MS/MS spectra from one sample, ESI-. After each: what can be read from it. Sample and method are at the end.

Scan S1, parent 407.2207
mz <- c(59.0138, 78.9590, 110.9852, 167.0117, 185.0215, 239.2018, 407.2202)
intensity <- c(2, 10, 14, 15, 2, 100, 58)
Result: Formula candidates: C19H36O7P- 0.87. The first would be C19H37O7P as [M-H]-. If C19H36O7P-: fragments: 239.2018 C15H27O2-, 167.0117 C4H8O5P-, 110.9852 CH4O4P-, 78.9590 O3P-. Collision energy 27.5.

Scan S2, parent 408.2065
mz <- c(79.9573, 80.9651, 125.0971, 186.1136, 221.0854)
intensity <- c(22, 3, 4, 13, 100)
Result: Formula candidates: C18H34NO7S- 0.84. The first would be C18H35NO7S as [M-H]-. If C18H34NO7S-: peaks explained: 221.0854 C9H17O4S-, 186.1136 C9H16NO3-. Collision energy 27.5.

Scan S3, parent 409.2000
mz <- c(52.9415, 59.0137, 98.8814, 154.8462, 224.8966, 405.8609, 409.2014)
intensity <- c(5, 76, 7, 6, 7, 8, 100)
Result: Low-mass fragments fit 59.0137 C2H3O2-. Formula candidates: C18H34O8P- 0.17. Collision energy 27.5.

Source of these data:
Species named by the depositors: Astragalus membranaceus
Acquired on: Q Exactive
Study: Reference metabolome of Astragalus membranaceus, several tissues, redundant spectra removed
